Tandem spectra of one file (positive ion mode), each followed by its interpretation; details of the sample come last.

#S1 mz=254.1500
80.948 9
87.044 10 C4H7O2+
102.092 5 C5H12NO+
104.107 100 C5H14NO+
195.063 10
213.922 31
231.933 10
254.150 40 precursor
Annotation: Tentative composition C12H20N3O3+. Another ion of the same compound would help confirm this. Estimated probability 0.69. It comes off at 0.6 min.

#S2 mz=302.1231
70.066 6
73.029 5 C3H5O2+
81.070 35 C6H9+
85.029 38 C4H5O2+
97.028 7 C5H5O2+
99.081 70 C6H11O+
109.065 40 C7H9O+
113.024 22 C5H5O3+
114.055 18
116.071 19
121.065 10 C8H9O+
130.066 6
131.034 19 C5H7O4+
132.081 19
133.065 9 C9H9O+
141.018 100 C6H5O4+
144.081 9
147.080 6 C10H11O+
159.029 27 C6H7O5+
159.092 75
170.061 19 C11H8NO+
173.059 6 C11H9O2+
175.075 9 C11H11O2+
185.060 5 C12H9O2+
194.066 5 C6H12NO6+
213.054 9 C13H9O3+ (H11NO4 lost)
237.908 7
249.077 6 C13H13O5+ (2 H2O + NH3 lost)
285.124 49
Annotation: C13H20NO7+; most likely C13H16O7 as [M+NH4]+. No structure assigned. Estimated probability 0.79. It comes off at 2.5 min.
Ranked candidates for C13H16O7 [M+NH4]+: P-cresol glucuronide, Cc1ccc(OC2OC(C(=O)O)C(O)C(O)C2O)cc1 0.14; other 0.86

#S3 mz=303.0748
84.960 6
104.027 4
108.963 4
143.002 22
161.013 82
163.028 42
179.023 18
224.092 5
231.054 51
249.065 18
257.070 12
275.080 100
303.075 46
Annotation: Mass differences fit CO to 275.080, CH2O2 to 257.070. No formula scored well. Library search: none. It comes off at 2.9 min.

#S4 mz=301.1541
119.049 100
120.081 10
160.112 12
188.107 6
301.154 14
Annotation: Ranked ion formulas (unconfirmed): C17H21N2O3+ (score 0.78, explains 76%). Top candidate: [M+H]+ of C17H20N2O3. If C17H21N2O3+: fragment formulas: 188.107 C12H14NO+, 160.112 C11H14N+, 120.081 C8H10N+, 119.049 C8H7O+. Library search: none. It comes off at 3.2 min.

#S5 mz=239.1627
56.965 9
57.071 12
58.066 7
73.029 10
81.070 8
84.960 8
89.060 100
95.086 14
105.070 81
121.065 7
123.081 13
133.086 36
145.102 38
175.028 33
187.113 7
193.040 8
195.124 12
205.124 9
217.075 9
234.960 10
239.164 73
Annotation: Fragments with one fitting formula: 133.086 C6H13O3+, 123.081 C8H11O+, 105.070 C8H9+, 95.086 C7H11+, 89.060 C4H9O2+, 81.070 C6H9+, 73.029 C3H5O2+, 58.066 C3H8N+, 57.071 C4H9+. Often a marker: 133.086 (polyethylene glycol unit), 89.060 (polyethylene glycol unit); isomers are possible. No formula scored well. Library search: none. It comes off at 3.5 min.

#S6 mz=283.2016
69.070 5 C5H9+
70.066 91 C4H8N+
81.070 7 C6H9+
89.060 12
95.085 6 C7H11+
98.060 7 C5H8NO+
111.080 6 C7H11O+
116.070 29 C5H10NO2+
121.101 4 C9H13+
135.117 4 C10H15+
168.139 100 C10H18NO+
223.131 26
242.115 79
243.120 4
251.177 15 C14H23N2O2+ (CH4O lost)
283.202 63 precursor
Annotation: Tentative composition C15H27N2O3+. Estimated probability 0.61. It comes off at 3.8 min.

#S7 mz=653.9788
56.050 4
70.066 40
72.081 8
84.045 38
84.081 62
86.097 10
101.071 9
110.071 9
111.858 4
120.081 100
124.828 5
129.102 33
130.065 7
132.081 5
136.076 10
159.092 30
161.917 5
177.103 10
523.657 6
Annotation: Fragments with one fitting formula: 159.092 C10H11N2+, 136.076 C8H10NO+, 130.065 C9H8N+, 129.102 C6H13N2O+, 120.081 C8H10N+, 110.071 C5H8N3+, 101.071 C4H9N2O+, 86.097 C5H12N+, 84.081 C5H10N+, 84.045 C4H6NO+, 72.081 C4H10N+, 70.066 C4H8N+. Often a marker: 159.092 (tryptophan immonium), 120.081 (phenylalanine immonium), 84.081 (lysine or pipecolate immonium); isomers are possible. No formula scored well. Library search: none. It comes off at 4.1 min.

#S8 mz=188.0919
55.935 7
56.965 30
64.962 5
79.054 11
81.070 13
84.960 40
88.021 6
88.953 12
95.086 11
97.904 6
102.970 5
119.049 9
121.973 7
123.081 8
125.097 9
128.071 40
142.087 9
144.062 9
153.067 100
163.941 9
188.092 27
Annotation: Composition C8H14NO4+; not identified further. A better scan would help confirm this. Much of the strong signal is not assigned to this ion. It comes off at 4.3 min.

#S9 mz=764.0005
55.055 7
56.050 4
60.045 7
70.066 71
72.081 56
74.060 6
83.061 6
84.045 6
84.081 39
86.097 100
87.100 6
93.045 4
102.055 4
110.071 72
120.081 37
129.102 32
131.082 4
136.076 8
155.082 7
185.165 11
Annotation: Fragments with one fitting formula: 155.082 C7H11N2O2+, 136.076 C8H10NO+, 129.102 C6H13N2O+, 120.081 C8H10N+, 110.071 C5H8N3+, 86.097 C5H12N+, 84.081 C5H10N+, 84.045 C4H6NO+, 83.061 C4H7N2+, 74.060 C3H8NO+, 72.081 C4H10N+, 70.066 C4H8N+, 60.045 C2H6NO+, 55.055 C4H7+. Often a marker: 120.081 (phenylalanine immonium), 110.071 (histidine immonium), 86.097 (leucine or isoleucine immonium); isomers are possible. No formula scored well. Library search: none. It comes off at 4.4 min.

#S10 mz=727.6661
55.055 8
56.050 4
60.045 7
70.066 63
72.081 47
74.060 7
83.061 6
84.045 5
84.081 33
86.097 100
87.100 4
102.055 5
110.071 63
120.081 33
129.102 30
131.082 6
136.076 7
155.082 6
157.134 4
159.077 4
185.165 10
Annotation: Fragments with one fitting formula: 155.082 C7H11N2O2+, 136.076 C8H10NO+, 131.082 C5H11N2O2+, 129.102 C6H13N2O+, 120.081 C8H10N+, 110.071 C5H8N3+, 86.097 C5H12N+, 84.081 C5H10N+, 84.045 C4H6NO+, 83.061 C4H7N2+, 74.060 C3H8NO+, 72.081 C4H10N+, 70.066 C4H8N+, 60.045 C2H6NO+, 55.055 C4H7+. Often a marker: 120.081 (phenylalanine immonium), 110.071 (histidine immonium), 86.097 (leucine or isoleucine immonium); isomers are possible. No formula scored well. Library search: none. It comes off at 4.4 min.

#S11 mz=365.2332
81.070 9 C6H9+
93.070 5 C7H9+
95.086 9 C7H11+
107.085 6 C8H11+
109.101 11 C8H13+
133.101 4 C10H13+
135.117 25 C10H15+
145.101 6 C11H13+
147.117 4 C11H15+
149.132 10 C11H17+
151.075 23 C9H11O2+
159.118 18 C12H15+
253.195 5 C19H25+
254.204 4
265.144 31 C15H21O4+
265.195 12 C20H25+
283.206 12 C20H27O+ (CH6O4 lost)
303.194 8
311.200 23 C21H27O2+ (3 H2O lost)
329.212 28 C21H29O3+ (2 H2O lost)
347.222 100 C21H31O4+ (H2O lost)
348.226 5
365.233 4 precursor
Annotation: C21H33O5+; most likely C21H32O5 as [M+H]+. No structure assigned. Class: Steroids and steroid derivatives. Estimated probability 0.82. It comes off at 4.4 min.
Ranked candidates for C21H32O5 [M+H]+: Tetrahydrocortisone, CC12CCC(O)CC1CCC1C2C(=O)CC2(C)C1CCC2(O)C(=O)CO 0.30; 3a,11b,21-Trihydroxy-20-oxo-5b-pregnan-18-al, CC12CCC(O)CC1CCC1C2C(O)CC2(C=O)C(C(=O)CO)CCC12 0.20; Tetrahydroaldosterone, CC12CCC(O)CC1CCC1C2C2CC3(C(O)O2)C(C(=O)CO)CCC13 0.20; CC12CC(=O)C3C(CCC4CC(O)CCC43C)C1CCC2C(O)C(=O)O 0.04; CC(=O)C1(O)C(O)CC2C3CCC4CC(O)CCC4(C)C3C(=O)CC21C 0.04; other 0.22

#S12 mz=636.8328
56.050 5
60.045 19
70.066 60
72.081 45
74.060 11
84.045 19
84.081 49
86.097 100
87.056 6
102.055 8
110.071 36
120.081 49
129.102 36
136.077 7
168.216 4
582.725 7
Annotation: Fragments with one fitting formula: 129.102 C6H13N2O+, 120.081 C8H10N+, 110.071 C5H8N3+, 102.055 C4H8NO2+, 87.056 C3H7N2O+, 86.097 C5H12N+, 84.081 C5H10N+, 84.045 C4H6NO+, 74.060 C3H8NO+, 72.081 C4H10N+, 70.066 C4H8N+, 60.045 C2H6NO+, 56.050 C3H6N+. Often a marker: 120.081 (phenylalanine immonium), 110.071 (histidine immonium), 86.097 (leucine or isoleucine immonium); isomers are possible. No formula scored well. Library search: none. It comes off at 4.5 min.

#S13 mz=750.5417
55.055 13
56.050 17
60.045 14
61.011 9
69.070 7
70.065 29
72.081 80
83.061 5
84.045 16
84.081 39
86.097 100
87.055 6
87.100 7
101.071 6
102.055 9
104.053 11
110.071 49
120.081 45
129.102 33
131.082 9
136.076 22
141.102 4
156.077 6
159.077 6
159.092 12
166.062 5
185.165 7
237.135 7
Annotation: Fragments with one fitting formula: 159.092 C10H11N2+, 159.077 C6H11N2O3+, 156.077 C6H10N3O2+, 136.076 C8H10NO+, 131.082 C5H11N2O2+, 129.102 C6H13N2O+, 120.081 C8H10N+, 110.071 C5H8N3+, 102.055 C4H8NO2+, 101.071 C4H9N2O+, 87.055 C3H7N2O+, 86.097 C5H12N+, 84.081 C5H10N+, 84.045 C4H6NO+, 72.081 C4H10N+, 70.065 C4H8N+, 69.070 C5H9+, 60.045 C2H6NO+, 56.050 C3H6N+, 55.055 C4H7+. Often a marker: 136.076 (tyrosine immonium), 120.081 (phenylalanine immonium), 110.071 (histidine immonium); isomers are possible. Ranked ion formulas (unconfirmed): C45H72N3O6+ (score 0.17, explains 91%). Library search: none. It comes off at 4.6 min.

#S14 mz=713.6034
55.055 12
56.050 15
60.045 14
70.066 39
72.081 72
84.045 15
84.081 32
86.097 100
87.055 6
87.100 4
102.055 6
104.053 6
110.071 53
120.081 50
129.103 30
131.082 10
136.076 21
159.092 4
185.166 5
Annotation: Fragments with one fitting formula: 136.076 C8H10NO+, 131.082 C5H11N2O2+, 129.103 C6H13N2O+, 120.081 C8H10N+, 110.071 C5H8N3+, 102.055 C4H8NO2+, 87.055 C3H7N2O+, 86.097 C5H12N+, 84.081 C5H10N+, 84.045 C4H6NO+, 72.081 C4H10N+, 70.066 C4H8N+, 60.045 C2H6NO+, 56.050 C3H6N+, 55.055 C4H7+. Often a marker: 136.076 (tyrosine immonium), 120.081 (phenylalanine immonium), 110.071 (histidine immonium); isomers are possible. No formula scored well. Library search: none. It comes off at 4.6 min.

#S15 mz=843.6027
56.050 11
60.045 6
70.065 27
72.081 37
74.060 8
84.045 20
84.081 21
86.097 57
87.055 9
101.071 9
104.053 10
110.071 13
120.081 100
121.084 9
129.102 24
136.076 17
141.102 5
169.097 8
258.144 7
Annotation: Fragments with one fitting formula: 169.097 C8H13N2O2+, 141.102 C7H13N2O+, 136.076 C8H10NO+, 129.102 C6H13N2O+, 120.081 C8H10N+, 110.071 C5H8N3+, 101.071 C4H9N2O+, 87.055 C3H7N2O+, 86.097 C5H12N+, 84.081 C5H10N+, 84.045 C4H6NO+, 74.060 C3H8NO+, 72.081 C4H10N+, 70.065 C4H8N+, 60.045 C2H6NO+, 56.050 C3H6N+. Often a marker: 136.076 (tyrosine immonium), 120.081 (phenylalanine immonium), 86.097 (leucine or isoleucine immonium); isomers are possible. No formula scored well. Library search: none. It comes off at 4.7 min.

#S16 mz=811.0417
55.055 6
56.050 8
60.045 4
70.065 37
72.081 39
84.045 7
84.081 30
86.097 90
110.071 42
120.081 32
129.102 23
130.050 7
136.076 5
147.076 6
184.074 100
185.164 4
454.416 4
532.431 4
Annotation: Fragments with one fitting formula: 147.076 C5H11N2O3+, 136.076 C8H10NO+, 130.050 C5H8NO3+, 129.102 C6H13N2O+, 120.081 C8H10N+, 110.071 C5H8N3+, 86.097 C5H12N+, 84.081 C5H10N+, 84.045 C4H6NO+, 72.081 C4H10N+, 70.065 C4H8N+, 56.050 C3H6N+, 55.055 C4H7+. Often a marker: 120.081 (phenylalanine immonium), 110.071 (histidine immonium), 84.081 (lysine or pipecolate immonium); isomers are possible. No formula scored well. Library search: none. It comes off at 4.8 min.
